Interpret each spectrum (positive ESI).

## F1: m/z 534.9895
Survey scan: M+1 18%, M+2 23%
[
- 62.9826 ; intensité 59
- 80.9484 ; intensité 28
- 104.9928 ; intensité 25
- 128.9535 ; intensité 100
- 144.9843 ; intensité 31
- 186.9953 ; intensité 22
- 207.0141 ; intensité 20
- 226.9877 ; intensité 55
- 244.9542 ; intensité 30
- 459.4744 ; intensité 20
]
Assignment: Likely inorganic or metal-containing ion. Elutes at 0.4 min.

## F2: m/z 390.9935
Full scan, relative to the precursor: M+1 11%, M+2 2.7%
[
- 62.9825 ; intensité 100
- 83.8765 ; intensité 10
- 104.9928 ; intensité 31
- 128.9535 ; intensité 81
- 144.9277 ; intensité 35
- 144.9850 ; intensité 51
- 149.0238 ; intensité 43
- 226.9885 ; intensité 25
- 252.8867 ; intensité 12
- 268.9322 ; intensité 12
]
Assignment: Likely inorganic or metal-containing ion. Elutes at 0.4 min.

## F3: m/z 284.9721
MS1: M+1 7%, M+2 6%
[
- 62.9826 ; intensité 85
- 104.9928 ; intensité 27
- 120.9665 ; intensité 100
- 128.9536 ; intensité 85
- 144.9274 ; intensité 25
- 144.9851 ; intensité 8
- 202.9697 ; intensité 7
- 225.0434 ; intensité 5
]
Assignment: Likely inorganic or metal-containing ion. Elutes at 0.4 min.

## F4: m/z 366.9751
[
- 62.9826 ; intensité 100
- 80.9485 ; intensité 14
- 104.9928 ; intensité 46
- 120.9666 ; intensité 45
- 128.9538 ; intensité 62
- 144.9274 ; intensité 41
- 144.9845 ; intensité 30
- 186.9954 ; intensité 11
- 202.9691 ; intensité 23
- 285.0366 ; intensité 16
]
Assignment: Likely inorganic or metal-containing ion. The spectrum may be mixed. Elutes at 0.4 min.

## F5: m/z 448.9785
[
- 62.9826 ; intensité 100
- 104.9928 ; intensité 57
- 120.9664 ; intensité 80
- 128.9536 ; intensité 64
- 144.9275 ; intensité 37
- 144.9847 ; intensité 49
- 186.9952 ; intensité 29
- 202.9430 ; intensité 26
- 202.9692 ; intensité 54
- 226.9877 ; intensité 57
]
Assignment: Likely inorganic or metal-containing ion. The spectrum may be mixed. Elutes at 0.4 min.

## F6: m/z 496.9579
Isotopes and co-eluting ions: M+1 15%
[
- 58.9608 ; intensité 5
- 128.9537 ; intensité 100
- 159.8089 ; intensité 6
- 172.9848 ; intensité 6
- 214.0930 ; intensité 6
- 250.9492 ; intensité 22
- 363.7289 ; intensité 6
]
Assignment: Likely inorganic or metal-containing ion. Elutes at 0.4 min.

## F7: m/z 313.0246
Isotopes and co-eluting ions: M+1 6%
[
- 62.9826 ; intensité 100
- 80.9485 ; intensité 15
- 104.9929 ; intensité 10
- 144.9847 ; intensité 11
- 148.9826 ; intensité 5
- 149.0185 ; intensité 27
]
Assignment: Likely inorganic or metal-containing ion. Elutes at 0.3 min.

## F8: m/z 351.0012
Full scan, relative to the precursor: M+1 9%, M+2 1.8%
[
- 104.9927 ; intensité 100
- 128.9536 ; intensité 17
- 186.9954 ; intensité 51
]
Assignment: Reads as salt cluster ion (C8H12O8Na5+). Elutes at 0.4 min.

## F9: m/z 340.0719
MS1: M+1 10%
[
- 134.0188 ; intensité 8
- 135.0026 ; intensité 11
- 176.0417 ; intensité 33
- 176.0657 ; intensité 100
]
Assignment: No formula scored well. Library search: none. Elutes at 0.3 min.

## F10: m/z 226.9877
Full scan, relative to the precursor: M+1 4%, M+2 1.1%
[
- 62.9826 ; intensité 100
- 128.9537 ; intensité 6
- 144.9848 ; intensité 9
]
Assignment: Reads as salt cluster ion (C4H7O5Na4+). Elutes at 0.4 min.

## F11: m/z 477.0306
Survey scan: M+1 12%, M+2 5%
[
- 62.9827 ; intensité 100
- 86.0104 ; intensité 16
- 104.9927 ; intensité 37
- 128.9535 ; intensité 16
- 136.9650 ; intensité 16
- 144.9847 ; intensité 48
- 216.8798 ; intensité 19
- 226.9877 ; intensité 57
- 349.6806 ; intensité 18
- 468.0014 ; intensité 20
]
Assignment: Likely inorganic or metal-containing ion. Elutes at 0.4 min.

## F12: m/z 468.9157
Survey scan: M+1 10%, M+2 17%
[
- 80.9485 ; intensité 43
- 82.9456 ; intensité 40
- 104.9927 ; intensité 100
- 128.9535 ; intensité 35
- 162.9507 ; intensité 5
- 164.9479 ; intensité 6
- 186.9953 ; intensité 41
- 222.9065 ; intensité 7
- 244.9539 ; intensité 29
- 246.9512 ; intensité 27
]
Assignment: Likely inorganic or metal-containing ion. Elutes at 0.3 min.

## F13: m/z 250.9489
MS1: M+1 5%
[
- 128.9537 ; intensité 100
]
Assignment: Likely inorganic or metal-containing ion. Elutes at 0.4 min.

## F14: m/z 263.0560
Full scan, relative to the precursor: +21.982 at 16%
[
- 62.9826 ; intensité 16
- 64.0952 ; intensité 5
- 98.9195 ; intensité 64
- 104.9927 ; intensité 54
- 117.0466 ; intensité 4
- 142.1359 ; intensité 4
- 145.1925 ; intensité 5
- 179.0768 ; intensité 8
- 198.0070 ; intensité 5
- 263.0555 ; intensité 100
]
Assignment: Likely inorganic or metal-containing ion. Elutes at 0.4 min.

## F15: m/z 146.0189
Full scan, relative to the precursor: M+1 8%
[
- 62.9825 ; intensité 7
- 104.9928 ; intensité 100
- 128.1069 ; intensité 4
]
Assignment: Reads as salt cluster ion (C4H6NO2Na2+). Elutes at 0.3 min.

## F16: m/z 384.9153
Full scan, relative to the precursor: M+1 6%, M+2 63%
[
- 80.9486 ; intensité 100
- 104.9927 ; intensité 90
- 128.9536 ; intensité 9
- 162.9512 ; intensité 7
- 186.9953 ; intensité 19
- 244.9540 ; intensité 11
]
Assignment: Reads as salt cluster ion (C6H9O6Cl2Na6+). Elutes at 0.3 min.

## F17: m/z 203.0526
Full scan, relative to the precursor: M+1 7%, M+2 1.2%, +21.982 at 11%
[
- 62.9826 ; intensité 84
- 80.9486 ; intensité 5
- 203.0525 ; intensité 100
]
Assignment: Likely inorganic or metal-containing ion. Elutes at 0.3 min.

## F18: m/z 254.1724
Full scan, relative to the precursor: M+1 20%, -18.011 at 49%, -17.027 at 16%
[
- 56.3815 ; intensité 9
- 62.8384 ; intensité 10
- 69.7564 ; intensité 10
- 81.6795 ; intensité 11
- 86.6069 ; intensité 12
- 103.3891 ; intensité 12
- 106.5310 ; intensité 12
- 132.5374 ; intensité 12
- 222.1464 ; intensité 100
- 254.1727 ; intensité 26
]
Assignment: Ion formula probably C12H25NNaO3+. A better scan would help confirm this. Elutes at 0.4 min.
Fragment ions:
254.1727 C12H25NNaO3+ precursor
222.1464 C11H21NNaO2+

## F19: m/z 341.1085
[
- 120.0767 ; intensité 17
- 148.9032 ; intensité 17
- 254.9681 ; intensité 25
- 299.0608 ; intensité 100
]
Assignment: Ion formula probably C12H21O11+. A better scan would help confirm this. The spectrum may be mixed. Elutes at 0.5 min.
Fragment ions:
299.0608 C9H15O11+

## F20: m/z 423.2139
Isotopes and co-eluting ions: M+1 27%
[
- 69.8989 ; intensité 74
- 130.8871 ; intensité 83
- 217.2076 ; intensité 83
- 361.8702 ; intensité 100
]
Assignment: Ion formula probably C24H32NaO5+. This ion alone may not settle the call. Some main peaks are unassigned, so the spectrum may be mixed. Elutes at 0.5 min.

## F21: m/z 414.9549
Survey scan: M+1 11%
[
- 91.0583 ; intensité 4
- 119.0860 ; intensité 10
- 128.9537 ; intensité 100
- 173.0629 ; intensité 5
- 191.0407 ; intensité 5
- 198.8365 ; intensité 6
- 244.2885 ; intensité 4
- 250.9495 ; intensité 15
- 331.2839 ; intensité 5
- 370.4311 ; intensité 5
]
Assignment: Likely inorganic or metal-containing ion. Elutes at 0.4 min.

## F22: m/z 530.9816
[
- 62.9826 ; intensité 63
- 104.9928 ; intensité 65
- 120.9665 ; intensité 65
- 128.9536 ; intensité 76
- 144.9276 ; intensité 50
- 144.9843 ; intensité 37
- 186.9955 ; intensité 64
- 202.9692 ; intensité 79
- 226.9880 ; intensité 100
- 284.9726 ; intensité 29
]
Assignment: Likely inorganic or metal-containing ion. The spectrum may be mixed. Elutes at 0.4 min.

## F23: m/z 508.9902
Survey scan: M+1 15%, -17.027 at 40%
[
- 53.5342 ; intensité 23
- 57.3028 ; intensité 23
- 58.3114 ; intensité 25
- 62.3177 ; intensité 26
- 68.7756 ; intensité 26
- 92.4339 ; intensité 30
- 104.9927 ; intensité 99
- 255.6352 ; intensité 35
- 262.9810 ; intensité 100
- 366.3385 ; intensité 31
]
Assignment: Likely inorganic or metal-containing ion. A better scan would help confirm this. Elutes at 0.5 min.

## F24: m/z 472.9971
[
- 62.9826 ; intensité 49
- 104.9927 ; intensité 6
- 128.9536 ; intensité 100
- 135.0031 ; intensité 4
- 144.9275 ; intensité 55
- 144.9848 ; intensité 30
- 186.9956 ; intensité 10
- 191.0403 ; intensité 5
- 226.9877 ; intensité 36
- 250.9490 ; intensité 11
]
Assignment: Likely inorganic or metal-containing ion. The spectrum may be mixed. Elutes at 0.4 min.

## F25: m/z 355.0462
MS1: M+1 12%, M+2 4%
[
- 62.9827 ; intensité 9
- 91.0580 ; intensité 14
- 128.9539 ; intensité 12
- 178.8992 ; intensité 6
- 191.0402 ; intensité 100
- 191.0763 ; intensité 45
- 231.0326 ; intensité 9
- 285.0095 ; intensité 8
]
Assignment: Tentative formulas, best first: C10H17N2O8P2+ (63% of fragment height). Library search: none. Elutes at 0.4 min.

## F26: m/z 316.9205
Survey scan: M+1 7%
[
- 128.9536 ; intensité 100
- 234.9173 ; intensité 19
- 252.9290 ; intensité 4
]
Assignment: Likely inorganic or metal-containing ion. Elutes at 0.4 min.

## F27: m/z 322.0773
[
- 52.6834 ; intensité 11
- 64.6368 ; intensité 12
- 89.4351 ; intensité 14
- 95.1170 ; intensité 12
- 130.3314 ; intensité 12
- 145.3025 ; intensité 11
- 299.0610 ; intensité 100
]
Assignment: Likely siloxane background ion. A better scan would help confirm this. Elutes at 0.5 min.

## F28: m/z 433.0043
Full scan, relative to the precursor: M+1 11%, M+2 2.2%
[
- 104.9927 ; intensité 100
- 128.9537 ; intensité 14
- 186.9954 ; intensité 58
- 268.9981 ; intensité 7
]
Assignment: Reads as salt cluster ion (C10H15O10Na6+). Elutes at 0.4 min.

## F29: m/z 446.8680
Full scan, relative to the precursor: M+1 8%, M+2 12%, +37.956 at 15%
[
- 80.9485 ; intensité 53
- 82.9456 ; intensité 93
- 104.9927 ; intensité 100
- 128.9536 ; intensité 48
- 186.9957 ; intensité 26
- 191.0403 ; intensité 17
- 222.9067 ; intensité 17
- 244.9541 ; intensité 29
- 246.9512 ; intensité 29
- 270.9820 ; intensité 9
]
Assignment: Likely inorganic or metal-containing ion. Elutes at 0.3 min.

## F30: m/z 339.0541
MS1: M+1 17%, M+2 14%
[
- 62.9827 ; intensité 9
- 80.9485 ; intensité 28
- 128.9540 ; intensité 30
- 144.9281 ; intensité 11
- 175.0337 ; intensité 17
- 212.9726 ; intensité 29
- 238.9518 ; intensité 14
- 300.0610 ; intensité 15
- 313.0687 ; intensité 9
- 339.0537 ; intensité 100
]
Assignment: Likely inorganic or metal-containing ion. Elutes at 0.4 min.

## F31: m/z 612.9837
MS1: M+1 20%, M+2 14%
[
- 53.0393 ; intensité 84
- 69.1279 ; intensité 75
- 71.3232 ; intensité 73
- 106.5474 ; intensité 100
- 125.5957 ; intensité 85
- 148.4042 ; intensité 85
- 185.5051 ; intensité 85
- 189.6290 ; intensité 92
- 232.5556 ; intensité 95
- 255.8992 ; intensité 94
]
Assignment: Likely inorganic or metal-containing ion. A better scan would help confirm this. Elutes at 0.5 min.

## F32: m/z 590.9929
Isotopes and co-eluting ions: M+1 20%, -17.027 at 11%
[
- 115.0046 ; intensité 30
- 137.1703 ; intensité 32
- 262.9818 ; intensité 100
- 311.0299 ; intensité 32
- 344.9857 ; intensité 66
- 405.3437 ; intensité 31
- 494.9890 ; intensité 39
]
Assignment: Likely inorganic or metal-containing ion. A better scan would help confirm this. Elutes at 0.5 min.

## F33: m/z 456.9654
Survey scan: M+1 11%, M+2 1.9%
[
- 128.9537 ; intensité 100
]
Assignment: Likely inorganic or metal-containing ion. Elutes at 0.4 min.

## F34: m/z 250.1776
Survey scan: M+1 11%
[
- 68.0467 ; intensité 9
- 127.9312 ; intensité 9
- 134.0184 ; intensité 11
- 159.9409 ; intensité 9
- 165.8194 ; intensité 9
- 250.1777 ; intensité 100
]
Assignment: Ion formula probably C13H25NNaO2+. This ion alone may not settle the call. Elutes at 0.3 min.

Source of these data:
Organism or sample type: Homo sapiens
Acquired on: Thermo Scientific Q Exactive Orbitrap
Method: lipidomics positive mode
Treatment: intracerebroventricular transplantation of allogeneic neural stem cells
Time: run-in start (before transplantation)
Material: cerebrospinal fluid
Clinical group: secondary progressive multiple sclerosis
Sample metadata: time group: START
Study: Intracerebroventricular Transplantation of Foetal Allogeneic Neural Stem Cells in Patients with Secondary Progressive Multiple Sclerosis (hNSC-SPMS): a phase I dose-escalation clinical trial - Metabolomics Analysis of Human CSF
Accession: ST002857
